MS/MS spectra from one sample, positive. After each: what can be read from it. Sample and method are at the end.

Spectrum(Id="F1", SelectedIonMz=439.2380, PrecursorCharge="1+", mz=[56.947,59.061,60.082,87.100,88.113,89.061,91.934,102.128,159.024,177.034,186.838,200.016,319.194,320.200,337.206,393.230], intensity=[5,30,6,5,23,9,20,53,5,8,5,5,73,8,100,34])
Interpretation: By mass alone: 102.128 C6H16N+, 89.061 C4H9O2+, 88.113 C5H14N+, 60.082 C3H10N+, 59.061 C2H7N2+. Formula: undetermined. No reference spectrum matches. Retention time: 279 s.

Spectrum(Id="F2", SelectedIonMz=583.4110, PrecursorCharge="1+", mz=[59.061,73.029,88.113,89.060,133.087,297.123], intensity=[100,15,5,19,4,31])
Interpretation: By mass alone: 89.060 C4H9O2+, 88.113 C5H14N+, 73.029 C3H5O2+, 59.061 C2H7N2+. Often a marker: 89.060 (polyethylene glycol unit); isomers are possible. Formula: undetermined. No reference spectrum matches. Retention time: 279 s.

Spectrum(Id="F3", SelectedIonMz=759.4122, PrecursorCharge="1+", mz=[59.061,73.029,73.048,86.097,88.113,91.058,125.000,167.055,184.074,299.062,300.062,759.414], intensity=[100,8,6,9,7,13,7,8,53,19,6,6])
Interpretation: By mass alone: 88.113 C5H14N+, 86.097 C5H12N+, 73.029 C3H5O2+, 59.061 C2H7N2+. Formula: undetermined. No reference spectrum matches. Retention time: 279 s.

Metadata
Source: Homo sapiens
Instrument: Q-Exactive
Preparation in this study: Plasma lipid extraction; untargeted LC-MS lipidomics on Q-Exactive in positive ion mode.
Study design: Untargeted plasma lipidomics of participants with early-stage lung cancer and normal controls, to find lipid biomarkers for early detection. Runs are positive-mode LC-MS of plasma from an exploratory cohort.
Method: positive mode LC-MS, Q-Exactive
Clinical group: early-stage lung cancer
Material: plasma
Title: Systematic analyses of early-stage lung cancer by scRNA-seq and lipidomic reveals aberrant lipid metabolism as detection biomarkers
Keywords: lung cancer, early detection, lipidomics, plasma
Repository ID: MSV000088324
